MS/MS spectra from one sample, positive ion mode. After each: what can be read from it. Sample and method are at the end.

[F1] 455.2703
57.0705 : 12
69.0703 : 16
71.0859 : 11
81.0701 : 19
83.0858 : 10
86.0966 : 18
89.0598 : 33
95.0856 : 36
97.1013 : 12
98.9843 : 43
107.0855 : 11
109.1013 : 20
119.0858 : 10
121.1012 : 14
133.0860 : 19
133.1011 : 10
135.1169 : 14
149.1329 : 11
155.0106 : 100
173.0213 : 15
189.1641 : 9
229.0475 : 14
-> Small ions: 149.1329 C11H17+, 135.1169 C10H15+, 133.1011 C10H13+, 121.1012 C9H13+, 119.0858 C9H11+, 109.1013 C8H13+, 107.0855 C8H11+, 97.1013 C7H13+, 95.0856 C7H11+, 89.0598 C4H9O2+, 86.0966 C5H12N+, 83.0858 C6H11+, 81.0701 C6H9+, 71.0859 C5H11+, 69.0703 C5H9+, 57.0705 C4H9+. Commonly read as 89.0598 (polyethylene glycol unit), 86.0966 (leucine or isoleucine immonium), though other structures fit. No formula scored well. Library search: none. Observed at 320 s.

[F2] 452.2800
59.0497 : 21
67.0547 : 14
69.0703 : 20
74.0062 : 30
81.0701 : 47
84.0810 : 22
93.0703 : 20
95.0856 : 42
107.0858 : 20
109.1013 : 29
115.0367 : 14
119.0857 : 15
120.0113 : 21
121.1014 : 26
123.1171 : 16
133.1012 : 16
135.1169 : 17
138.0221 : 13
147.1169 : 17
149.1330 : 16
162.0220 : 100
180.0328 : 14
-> Ion C25H42NO4S+, likely [M+H]+ of C25H41NO4S; structure open. Estimated probability 0.70. Observed at 321 s.
Peaks:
- 180.0328: C5H10NO4S+
- 162.0220: C5H8NO3S+
- 149.1330: C11H17+
- 147.1169: C11H15+
- 138.0221: C3H8NO3S+
- 135.1169: C10H15+
- 133.1012: C10H13+
- 123.1171: C9H15+
- 121.1014: C9H13+
- 120.0113: C3H6NO2S+
- 119.0857: C9H11+
- 109.1013: C8H13+
- 107.0858: C8H11+
- 95.0856: C7H11+
- 93.0703: C7H9+
- 84.0810: C5H10N+
- 81.0701: C6H9+
- 74.0062: C2H4NS+
- 69.0703: C5H9+
- 67.0547: C5H7+
- 59.0497: C3H7O+
Chance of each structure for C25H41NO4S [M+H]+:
- 52% CC(=O)NC(CS(=O)CC=C(C)CCC=C(C)CCC=C(C)CCC=C(C)C)C(=O)O
- 48% not listed

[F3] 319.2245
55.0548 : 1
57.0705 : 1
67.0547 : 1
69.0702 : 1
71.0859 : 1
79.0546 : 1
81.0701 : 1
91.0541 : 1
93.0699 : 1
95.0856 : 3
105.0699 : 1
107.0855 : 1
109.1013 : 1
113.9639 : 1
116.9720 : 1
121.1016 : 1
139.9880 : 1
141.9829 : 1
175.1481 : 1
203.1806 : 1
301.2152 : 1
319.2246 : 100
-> Best ion formula, uncertain: C18H32NaO3+. Estimated probability 0.66. Observed at 321 s.
Peaks:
- 319.2246: C18H32NaO3+ precursor
- 301.2152: C18H30NaO2+ (loss of H2O)
- 203.1806: C15H23+ (loss of C3H9NaO3)
- 175.1481: C13H19+ (loss of C5H13NaO3)
- 121.1016: C9H13+ (loss of C9H19NaO3)
- 109.1013: C8H13+
- 107.0855: C8H11+
- 105.0699: C8H9+
- 95.0856: C7H11+
- 93.0699: C7H9+
- 91.0541: C7H7+
- 81.0701: C6H9+
- 79.0546: C6H7+
- 71.0859: C5H11+
- 69.0702: C5H9+
- 67.0547: C5H7+
- 57.0705: C4H9+
- 55.0548: C4H7+

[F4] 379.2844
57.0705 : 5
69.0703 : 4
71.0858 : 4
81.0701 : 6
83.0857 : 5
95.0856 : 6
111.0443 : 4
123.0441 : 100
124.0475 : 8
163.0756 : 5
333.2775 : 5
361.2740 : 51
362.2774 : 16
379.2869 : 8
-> Composition C23H39O4+; not identified further. A better scan would help confirm this. Estimated probability 0.97. Observed at 322 s.
Peaks:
- 379.2869: C23H39O4+ precursor
- 361.2740: C23H37O3+ (loss of H2O)
- 333.2775: C22H37O2+ (loss of CH2O2)
- 163.0756: C10H11O2+
- 123.0441: C7H7O2+
- 111.0443: C6H7O2+
- 95.0856: C7H11+
- 83.0857: C6H11+
- 81.0701: C6H9+
- 71.0858: C5H11+
- 69.0703: C5H9+
- 57.0705: C4H9+

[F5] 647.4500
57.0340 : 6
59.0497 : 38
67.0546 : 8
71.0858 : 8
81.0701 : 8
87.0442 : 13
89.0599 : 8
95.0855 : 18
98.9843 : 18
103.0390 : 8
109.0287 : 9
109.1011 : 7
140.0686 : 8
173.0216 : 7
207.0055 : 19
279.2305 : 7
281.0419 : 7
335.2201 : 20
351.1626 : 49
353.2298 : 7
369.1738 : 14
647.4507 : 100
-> Best ion formula, uncertain: C36H64NaO8+. A better scan would help confirm this. Estimated probability 0.77. Observed at 322 s.
Peaks:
- 647.4507: C36H64NaO8+ precursor
- 353.2298: C18H34NaO5+
- 173.0216: C8H6NaO3+
- 109.1011: C8H13+
- 109.0287: C6H5O2+
- 103.0390: C4H7O3+
- 95.0855: C7H11+
- 87.0442: C4H7O2+
- 81.0701: C6H9+
- 71.0858: C5H11+
- 67.0546: C5H7+
- 59.0497: C3H7O+
- 57.0340: C3H5O+

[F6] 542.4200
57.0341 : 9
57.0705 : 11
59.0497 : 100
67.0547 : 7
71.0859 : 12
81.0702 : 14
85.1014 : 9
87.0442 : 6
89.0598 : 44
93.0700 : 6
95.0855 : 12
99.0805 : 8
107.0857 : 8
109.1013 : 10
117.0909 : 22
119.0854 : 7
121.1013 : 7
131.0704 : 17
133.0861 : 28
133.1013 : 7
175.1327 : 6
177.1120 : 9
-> Best ion formula, uncertain: C34H56NO4+. Estimated probability 0.69. Observed at 322 s.
Peaks:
- 175.1327: C9H19O3+
- 133.1013: C10H13+
- 131.0704: C6H11O3+
- 121.1013: C9H13+
- 119.0854: C9H11+
- 117.0909: C6H13O2+
- 109.1013: C8H13+
- 107.0857: C8H11+
- 99.0805: C6H11O+
- 95.0855: C7H11+
- 93.0700: C7H9+
- 87.0442: C4H7O2+
- 85.1014: C6H13+
- 81.0702: C6H9+
- 71.0859: C5H11+
- 67.0547: C5H7+
- 59.0497: C3H7O+
- 57.0705: C4H9+
- 57.0341: C3H5O+

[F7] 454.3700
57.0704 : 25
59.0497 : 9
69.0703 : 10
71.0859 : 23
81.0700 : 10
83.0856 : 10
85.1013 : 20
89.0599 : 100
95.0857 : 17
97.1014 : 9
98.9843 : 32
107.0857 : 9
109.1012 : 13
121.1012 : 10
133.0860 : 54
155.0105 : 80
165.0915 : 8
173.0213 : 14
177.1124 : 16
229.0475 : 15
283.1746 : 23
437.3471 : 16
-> Small ions: 121.1012 C9H13+, 109.1012 C8H13+, 107.0857 C8H11+, 97.1014 C7H13+, 95.0857 C7H11+, 89.0599 C4H9O2+, 85.1013 C6H13+, 83.0856 C6H11+, 81.0700 C6H9+, 71.0859 C5H11+, 69.0703 C5H9+, 59.0497 C3H7O+, 57.0704 C4H9+. Commonly read as 89.0599 (polyethylene glycol unit), though other structures fit. No formula scored well. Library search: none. Observed at 322 s.

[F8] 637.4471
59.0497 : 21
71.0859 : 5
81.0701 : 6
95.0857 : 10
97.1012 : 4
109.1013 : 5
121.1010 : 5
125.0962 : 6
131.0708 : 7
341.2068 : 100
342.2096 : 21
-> Small ions: 131.0708 C6H11O3+, 95.0857 C7H11+, 81.0701 C6H9+, 71.0859 C5H11+, 59.0497 C3H7O+. No formula scored well. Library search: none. Observed at 323 s.

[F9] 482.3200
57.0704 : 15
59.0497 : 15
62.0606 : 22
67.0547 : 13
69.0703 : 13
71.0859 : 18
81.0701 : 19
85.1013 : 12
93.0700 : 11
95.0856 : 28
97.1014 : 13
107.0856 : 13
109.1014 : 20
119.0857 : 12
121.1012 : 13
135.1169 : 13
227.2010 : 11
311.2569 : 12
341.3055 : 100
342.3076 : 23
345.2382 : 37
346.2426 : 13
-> Small ions: 135.1169 C10H15+, 121.1012 C9H13+, 119.0857 C9H11+, 109.1014 C8H13+, 107.0856 C8H11+, 97.1014 C7H13+, 95.0856 C7H11+, 93.0700 C7H9+, 85.1013 C6H13+, 81.0701 C6H9+, 71.0859 C5H11+, 69.0703 C5H9+, 67.0547 C5H7+, 62.0606 C2H8NO+, 59.0497 C3H7O+, 57.0704 C4H9+. No formula scored well. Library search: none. Observed at 324 s.

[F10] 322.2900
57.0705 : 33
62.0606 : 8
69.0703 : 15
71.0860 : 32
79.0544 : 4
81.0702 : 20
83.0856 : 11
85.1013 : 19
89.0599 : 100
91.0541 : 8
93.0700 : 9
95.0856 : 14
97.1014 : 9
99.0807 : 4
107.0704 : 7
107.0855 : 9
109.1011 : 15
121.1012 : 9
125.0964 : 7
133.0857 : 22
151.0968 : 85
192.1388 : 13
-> Small ions: 121.1012 C9H13+, 109.1011 C8H13+, 107.0855 C8H11+, 107.0704 C4H11O3+, 97.1014 C7H13+, 95.0856 C7H11+, 93.0700 C7H9+, 91.0541 C7H7+, 89.0599 C4H9O2+, 85.1013 C6H13+, 83.0856 C6H11+, 81.0702 C6H9+, 71.0860 C5H11+, 69.0703 C5H9+, 62.0606 C2H8NO+, 57.0705 C4H9+. Commonly read as 89.0599 (polyethylene glycol unit), though other structures fit. No formula scored well. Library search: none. Observed at 324 s.

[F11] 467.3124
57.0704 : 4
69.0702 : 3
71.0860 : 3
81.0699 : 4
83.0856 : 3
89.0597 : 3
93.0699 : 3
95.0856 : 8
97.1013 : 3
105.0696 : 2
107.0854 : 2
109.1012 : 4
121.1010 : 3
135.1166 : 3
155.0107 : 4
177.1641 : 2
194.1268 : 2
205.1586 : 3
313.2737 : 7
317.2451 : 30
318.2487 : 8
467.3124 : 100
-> Small ions: 135.1166 C10H15+, 121.1010 C9H13+, 109.1012 C8H13+, 107.0854 C8H11+, 105.0696 C8H9+, 97.1013 C7H13+, 95.0856 C7H11+, 93.0699 C7H9+, 89.0597 C4H9O2+, 83.0856 C6H11+, 81.0699 C6H9+, 71.0860 C5H11+, 69.0702 C5H9+, 57.0704 C4H9+. No formula scored well. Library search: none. Observed at 324 s.

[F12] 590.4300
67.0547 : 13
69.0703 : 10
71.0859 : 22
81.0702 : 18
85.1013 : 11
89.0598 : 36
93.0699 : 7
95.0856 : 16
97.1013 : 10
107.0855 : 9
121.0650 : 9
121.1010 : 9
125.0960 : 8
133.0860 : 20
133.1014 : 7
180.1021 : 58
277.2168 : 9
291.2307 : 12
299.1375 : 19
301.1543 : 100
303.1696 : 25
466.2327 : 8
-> Composition C31H60NO9+; not identified further. Class: Phenol ethers. Estimated probability 0.93. Observed at 324 s.
Peaks:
- 299.1375: C14H21NO6+•
- 291.2307: C19H31O2+
- 277.2168: C18H29O2+
- 180.1021: C10H14NO2+
- 133.1014: C10H13+
- 125.0960: C8H13O+
- 121.1010: C9H13+
- 121.0650: C8H9O+
- 107.0855: C8H11+
- 97.1013: C7H13+
- 95.0856: C7H11+
- 93.0699: C7H9+
- 85.1013: C6H13+
- 81.0702: C6H9+
- 71.0859: C5H11+
- 69.0703: C5H9+
- 67.0547: C5H7+

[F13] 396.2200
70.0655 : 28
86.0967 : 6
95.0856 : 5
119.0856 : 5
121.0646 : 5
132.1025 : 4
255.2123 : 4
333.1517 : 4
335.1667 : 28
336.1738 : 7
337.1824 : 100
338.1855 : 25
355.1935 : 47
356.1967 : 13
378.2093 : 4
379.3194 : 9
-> Candidate ion formulas, none certain: C21H34NO4S+, score 0.76. Top candidate: [M+H]+ of C21H33NO4S. If C21H34NO4S+: main product ions: 378.2093 C21H32NO3S+, 355.1935 C19H31O4S+, 337.1824 C19H29O3S+, 335.1667 C19H27O3S+, 333.1517 C19H25O3S+, 255.2123 C19H27+, 132.1025 C6H14NO2+, 121.0646 C8H9O+, 119.0856 C9H11+, 95.0856 C7H11+, 86.0967 C5H12N+, 70.0655 C4H8N+. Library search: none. Observed at 325 s.

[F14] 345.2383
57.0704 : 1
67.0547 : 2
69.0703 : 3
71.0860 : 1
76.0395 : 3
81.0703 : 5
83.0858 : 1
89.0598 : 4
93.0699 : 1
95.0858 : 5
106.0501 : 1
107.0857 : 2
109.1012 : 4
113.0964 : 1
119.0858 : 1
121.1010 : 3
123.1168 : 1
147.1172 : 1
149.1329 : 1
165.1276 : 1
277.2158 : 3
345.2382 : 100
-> Best ion formula, uncertain: C20H34NaO3+. A better scan would help confirm this. Estimated probability 0.78. Observed at 325 s.
Peaks:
- 345.2382: C20H34NaO3+ precursor
- 165.1276: C11H17O+ (loss of C9H17NaO2)
- 149.1329: C11H17+ (loss of C9H17NaO3)
- 147.1172: C11H15+ (loss of C9H19NaO3)
- 123.1168: C9H15+
- 121.1010: C9H13+
- 119.0858: C9H11+
- 113.0964: C7H13O+
- 109.1012: C8H13+
- 107.0857: C8H11+
- 95.0858: C7H11+
- 93.0699: C7H9+
- 83.0858: C6H11+
- 81.0703: C6H9+
- 71.0860: C5H11+
- 69.0703: C5H9+
- 67.0547: C5H7+
- 57.0704: C4H9+

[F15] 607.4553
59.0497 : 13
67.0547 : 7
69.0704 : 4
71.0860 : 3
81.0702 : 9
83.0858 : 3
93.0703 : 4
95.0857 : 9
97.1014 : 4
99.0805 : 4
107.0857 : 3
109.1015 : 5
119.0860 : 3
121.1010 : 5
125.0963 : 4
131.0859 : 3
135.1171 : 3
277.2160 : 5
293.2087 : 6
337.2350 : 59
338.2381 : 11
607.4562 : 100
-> Best ion formula, uncertain: C34H64NaO7+. Observed at 326 s.
Peaks:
- 607.4562: C34H64NaO7+ precursor
- 337.2350: C18H34NaO4+
- 293.2087: C16H30NaO3+
- 277.2160: C18H29O2+
- 135.1171: C10H15+
- 131.0859: C10H11+
- 125.0963: C8H13O+
- 121.1010: C9H13+
- 119.0860: C9H11+
- 109.1015: C8H13+
- 107.0857: C8H11+
- 99.0805: C6H11O+
- 97.1014: C7H13+
- 95.0857: C7H11+
- 93.0703: C7H9+
- 83.0858: C6H11+
- 81.0702: C6H9+
- 71.0860: C5H11+
- 69.0704: C5H9+
- 67.0547: C5H7+
- 59.0497: C3H7O+

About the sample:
Organism: Mus musculus
Mass spectrometer: Q Exactive
Preparation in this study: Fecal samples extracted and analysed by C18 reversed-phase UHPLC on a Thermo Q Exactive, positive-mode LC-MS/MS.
Medium: regular chow diet
Material: feces
Time: day 4 of sleep disruption
Strain: C57BL/6N
Latitude and longitude as deposited: 42.06 N, 87.67 W
Method: C18 RP UHPLC, Q Exactive, positive mode
Treatment: control (no sleep disruption)
Data set: ONR MouseStudy
MassIVE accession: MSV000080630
